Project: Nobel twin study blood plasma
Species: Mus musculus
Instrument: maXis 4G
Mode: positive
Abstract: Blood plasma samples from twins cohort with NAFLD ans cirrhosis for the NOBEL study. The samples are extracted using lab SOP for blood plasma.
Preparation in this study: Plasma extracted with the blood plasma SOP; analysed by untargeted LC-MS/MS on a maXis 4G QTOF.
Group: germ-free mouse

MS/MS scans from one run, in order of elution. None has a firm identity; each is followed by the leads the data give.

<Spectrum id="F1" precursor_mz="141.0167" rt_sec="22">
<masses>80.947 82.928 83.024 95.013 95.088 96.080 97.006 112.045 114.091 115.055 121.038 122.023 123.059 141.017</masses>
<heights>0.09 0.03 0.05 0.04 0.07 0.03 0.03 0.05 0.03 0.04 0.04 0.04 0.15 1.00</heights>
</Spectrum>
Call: Precursor loses CH2O2 to 95.013. Low-mass fragments fit 95.013 C5H3O2+, 83.024 C3H3N2O+. Formula: undetermined. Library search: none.

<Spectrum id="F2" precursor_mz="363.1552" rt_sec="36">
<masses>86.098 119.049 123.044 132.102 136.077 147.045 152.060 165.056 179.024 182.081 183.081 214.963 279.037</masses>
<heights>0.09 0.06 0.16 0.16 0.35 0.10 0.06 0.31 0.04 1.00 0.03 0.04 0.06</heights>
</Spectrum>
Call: The ion is C18H23N2O6+. Another ion of the same compound would help confirm this.
Fragment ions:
  123.044: C7H7O2+
  132.102: C6H14NO2+
  136.077: C8H10NO+
  147.045: C9H7O2+
  165.056: C9H9O3+

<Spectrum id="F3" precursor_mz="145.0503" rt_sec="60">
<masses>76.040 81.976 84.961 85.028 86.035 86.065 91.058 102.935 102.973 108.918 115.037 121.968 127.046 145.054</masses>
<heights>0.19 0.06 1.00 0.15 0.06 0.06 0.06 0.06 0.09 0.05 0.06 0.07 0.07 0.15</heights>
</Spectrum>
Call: Tentative composition C6H9O4+. This scan alone may not settle the call. Some main peaks are unassigned, so the spectrum may be mixed.

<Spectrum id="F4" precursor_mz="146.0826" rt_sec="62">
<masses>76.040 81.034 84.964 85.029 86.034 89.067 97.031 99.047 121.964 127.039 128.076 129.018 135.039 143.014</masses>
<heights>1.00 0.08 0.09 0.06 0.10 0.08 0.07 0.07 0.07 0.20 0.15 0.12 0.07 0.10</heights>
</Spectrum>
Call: Low-mass fragments fit 85.029 C4H5O2+, 76.040 C2H6NO2+. Formula: undetermined. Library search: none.

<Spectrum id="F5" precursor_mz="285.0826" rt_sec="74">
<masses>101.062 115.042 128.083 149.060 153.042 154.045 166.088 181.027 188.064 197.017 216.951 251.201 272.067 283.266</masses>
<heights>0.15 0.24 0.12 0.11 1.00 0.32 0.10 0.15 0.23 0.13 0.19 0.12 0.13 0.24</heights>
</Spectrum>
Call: Tentative composition C10H13N4O6+.

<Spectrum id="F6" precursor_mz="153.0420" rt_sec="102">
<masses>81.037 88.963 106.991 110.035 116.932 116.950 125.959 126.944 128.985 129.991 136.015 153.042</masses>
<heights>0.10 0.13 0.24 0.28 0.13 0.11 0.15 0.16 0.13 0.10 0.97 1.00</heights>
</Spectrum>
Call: Precursor loses NH3 to 136.015. Low-mass fragments fit 110.035 C4H4N3O+. Formula: undetermined. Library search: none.

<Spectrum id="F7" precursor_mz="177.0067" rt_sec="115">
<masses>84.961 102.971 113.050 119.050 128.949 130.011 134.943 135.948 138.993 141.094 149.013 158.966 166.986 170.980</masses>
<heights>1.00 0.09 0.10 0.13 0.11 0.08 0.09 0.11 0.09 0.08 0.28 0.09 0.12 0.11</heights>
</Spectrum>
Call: Likely inorganic or metal-containing ion.

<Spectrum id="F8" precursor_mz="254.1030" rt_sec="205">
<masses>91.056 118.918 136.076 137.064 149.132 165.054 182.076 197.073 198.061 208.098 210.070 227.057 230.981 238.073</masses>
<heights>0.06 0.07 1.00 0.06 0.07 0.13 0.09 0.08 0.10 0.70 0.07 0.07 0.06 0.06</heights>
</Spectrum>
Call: Likely N-Lactoyl-tyrosine (N-Lac-Tyr), CC(O)C(=O)NC(Cc1ccc(O)cc1)C(=O)O or a close isomer (C12H15NO5, [M+H]+).
Chance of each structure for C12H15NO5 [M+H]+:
  N-Lactoyl-tyrosine (N-Lac-Tyr), CC(O)C(=O)NC(Cc1ccc(O)cc1)C(=O)O: 0.45
  3-hydroxypropionyl tyrosine, O=C(CCO)NC(Cc1ccc(O)cc1)C(=O)O: 0.10
  COCC(=O)NC(Cc1ccc(O)cc1)C(=O)O: 0.06
  something else: 0.39
Fragment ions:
  136.076: C8H10NO+
  208.098: C11H14NO3+ loss of CH2O2
  238.073: C11H12NO5+ loss of CH4

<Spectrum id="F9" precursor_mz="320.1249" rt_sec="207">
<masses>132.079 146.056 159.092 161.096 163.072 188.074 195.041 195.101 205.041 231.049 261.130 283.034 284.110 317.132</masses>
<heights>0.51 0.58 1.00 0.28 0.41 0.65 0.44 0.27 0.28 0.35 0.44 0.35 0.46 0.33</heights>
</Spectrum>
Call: Tentative composition C15H18N3O5+.

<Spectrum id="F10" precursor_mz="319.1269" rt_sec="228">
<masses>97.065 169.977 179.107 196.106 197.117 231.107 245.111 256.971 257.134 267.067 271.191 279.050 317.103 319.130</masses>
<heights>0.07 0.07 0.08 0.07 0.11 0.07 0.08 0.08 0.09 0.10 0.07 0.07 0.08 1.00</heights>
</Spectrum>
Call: Tentative composition C16H19N2O5+. This scan alone may not settle the call.

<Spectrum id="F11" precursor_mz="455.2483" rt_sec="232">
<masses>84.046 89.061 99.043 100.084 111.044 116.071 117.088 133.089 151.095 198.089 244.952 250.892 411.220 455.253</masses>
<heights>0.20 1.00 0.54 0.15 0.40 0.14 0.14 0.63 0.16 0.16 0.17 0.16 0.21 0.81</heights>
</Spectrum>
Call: Low-mass fragments fit 116.071 C5H10NO2+, 89.061 C4H9O2+. Formula: undetermined. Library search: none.

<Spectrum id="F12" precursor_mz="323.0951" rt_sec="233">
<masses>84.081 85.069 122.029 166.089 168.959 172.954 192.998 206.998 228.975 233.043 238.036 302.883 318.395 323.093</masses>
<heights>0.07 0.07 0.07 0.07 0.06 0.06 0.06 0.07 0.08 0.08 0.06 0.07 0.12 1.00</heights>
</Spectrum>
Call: Low-mass fragments fit 84.081 C5H10N+. Formula: undetermined. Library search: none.

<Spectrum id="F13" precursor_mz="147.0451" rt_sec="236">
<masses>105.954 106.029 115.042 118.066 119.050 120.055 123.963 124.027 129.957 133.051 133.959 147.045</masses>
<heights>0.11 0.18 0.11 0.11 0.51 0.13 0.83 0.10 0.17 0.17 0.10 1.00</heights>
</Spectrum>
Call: Precursor loses CO to 119.050. Formula: undetermined. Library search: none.

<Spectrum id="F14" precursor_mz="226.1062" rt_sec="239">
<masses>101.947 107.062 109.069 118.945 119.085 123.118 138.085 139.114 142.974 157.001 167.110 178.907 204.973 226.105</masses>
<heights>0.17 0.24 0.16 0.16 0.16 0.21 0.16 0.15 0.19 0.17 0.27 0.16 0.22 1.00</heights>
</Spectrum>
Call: Tentative composition C9H17NNaO4+. Another ion of the same compound would help confirm this. Some main peaks are unassigned, so the spectrum may be mixed.

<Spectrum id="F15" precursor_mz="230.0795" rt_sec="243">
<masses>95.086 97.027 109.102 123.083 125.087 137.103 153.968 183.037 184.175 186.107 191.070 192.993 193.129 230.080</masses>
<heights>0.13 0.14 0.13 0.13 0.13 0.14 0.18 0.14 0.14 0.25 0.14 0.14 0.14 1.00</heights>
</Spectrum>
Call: The ion is C11H13NNaO3+. Another ion of the same compound would help confirm this. Some main peaks are unassigned, so the spectrum may be mixed.

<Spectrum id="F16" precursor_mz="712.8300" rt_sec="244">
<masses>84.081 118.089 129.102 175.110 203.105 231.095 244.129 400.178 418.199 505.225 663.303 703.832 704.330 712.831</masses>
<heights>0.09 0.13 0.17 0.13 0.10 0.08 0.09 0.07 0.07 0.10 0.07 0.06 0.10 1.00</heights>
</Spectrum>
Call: Low-mass fragments fit 84.081 C5H10N+. Formula: undetermined. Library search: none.

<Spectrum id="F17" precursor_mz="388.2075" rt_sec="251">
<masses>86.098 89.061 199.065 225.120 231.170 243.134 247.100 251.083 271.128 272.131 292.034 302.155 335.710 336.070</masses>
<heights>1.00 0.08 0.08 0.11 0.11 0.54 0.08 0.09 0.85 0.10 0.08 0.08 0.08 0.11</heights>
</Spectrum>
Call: Low-mass fragments fit 89.061 C4H9O2+. Formula: undetermined. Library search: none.

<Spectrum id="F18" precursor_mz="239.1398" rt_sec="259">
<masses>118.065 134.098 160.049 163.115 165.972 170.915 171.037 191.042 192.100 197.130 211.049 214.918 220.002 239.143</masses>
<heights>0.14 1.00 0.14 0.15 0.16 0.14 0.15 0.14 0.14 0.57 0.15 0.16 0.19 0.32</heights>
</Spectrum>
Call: Precursor loses C2H2O to 197.130. Formula: undetermined. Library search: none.

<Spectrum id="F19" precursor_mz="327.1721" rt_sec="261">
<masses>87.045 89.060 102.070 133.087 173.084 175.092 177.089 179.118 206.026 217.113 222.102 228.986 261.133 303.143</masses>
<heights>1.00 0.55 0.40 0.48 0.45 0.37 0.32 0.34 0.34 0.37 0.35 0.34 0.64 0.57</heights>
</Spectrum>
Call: Low-mass fragments fit 133.087 C6H13O3+, 89.060 C4H9O2+, 87.045 C4H7O2+. Formula: undetermined. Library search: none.

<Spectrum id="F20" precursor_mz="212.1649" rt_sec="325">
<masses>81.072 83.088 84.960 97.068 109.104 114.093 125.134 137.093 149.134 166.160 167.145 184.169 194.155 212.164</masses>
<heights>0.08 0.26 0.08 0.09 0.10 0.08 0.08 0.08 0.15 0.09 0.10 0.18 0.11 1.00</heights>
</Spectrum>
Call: The ion is C12H22NO2+.

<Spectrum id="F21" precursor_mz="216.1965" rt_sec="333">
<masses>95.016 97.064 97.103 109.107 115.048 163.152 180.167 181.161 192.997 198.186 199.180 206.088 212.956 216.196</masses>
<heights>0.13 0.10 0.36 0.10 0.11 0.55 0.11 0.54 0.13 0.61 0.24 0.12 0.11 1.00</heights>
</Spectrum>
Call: The ion is C12H26NO2+.

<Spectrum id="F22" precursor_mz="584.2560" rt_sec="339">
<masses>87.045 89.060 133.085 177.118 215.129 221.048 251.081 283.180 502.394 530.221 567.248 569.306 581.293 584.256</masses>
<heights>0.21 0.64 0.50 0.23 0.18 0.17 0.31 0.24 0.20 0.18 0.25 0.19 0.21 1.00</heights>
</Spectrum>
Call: Low-mass fragments fit 89.060 C4H9O2+, 87.045 C4H7O2+. Formula: undetermined. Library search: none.

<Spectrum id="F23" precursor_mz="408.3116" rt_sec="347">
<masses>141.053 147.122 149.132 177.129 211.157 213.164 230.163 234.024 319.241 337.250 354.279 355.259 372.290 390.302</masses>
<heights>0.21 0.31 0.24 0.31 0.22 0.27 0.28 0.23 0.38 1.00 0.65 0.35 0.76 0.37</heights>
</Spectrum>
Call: The ion is C24H42NO4+.

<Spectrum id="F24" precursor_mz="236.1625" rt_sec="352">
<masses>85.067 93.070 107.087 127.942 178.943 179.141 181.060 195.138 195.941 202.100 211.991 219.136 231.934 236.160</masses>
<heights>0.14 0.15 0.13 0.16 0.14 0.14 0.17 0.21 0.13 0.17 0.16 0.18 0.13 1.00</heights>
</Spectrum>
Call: Precursor loses NH3 to 219.136. Formula: undetermined. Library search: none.

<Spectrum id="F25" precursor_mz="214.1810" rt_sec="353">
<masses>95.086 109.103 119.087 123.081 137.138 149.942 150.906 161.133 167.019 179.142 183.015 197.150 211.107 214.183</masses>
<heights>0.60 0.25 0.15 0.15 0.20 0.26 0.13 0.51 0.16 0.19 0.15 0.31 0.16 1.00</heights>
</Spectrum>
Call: Tentative composition C12H24NO2+.

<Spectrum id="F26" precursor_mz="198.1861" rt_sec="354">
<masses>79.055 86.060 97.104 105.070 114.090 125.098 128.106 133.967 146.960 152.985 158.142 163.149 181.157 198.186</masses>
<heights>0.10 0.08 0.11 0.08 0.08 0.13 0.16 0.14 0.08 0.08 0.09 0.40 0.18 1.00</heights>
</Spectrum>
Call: Tentative composition C12H24NO+. May be an in-source fragment.

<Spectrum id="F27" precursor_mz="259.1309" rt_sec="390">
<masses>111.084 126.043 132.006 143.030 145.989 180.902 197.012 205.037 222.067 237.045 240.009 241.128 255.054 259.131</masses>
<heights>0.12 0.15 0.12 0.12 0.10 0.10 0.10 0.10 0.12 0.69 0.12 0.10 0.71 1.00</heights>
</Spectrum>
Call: Formula: undetermined. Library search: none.

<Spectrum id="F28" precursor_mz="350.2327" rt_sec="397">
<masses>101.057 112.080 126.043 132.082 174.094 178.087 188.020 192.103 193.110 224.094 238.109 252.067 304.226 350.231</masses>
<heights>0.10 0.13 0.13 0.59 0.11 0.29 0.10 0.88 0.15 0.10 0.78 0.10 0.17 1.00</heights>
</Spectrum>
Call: Tentative formulas, best first: C20H32NO4+ (46% of fragment height). If right, neutral C20H31NO4, [M+H]+. Under C20H32NO4+: fragments: 238.109 C12H16NO4+, 224.094 C11H14NO4+, 192.103 C11H14NO2+, 178.087 C10H12NO2+, 132.082 C9H10N+. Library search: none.

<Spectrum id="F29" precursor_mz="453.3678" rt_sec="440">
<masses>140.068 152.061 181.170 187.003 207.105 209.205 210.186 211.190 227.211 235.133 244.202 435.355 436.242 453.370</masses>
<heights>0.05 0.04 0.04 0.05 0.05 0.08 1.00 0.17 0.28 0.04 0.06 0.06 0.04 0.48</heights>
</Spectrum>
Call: Tentative formulas, best first: C26H49N2O4+ (40% of fragment height). If right, neutral C26H48N2O4, [M+H]+. Under C26H49N2O4+: fragment formulas: 235.133 C14H19O3+, 210.186 C13H24NO+. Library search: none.
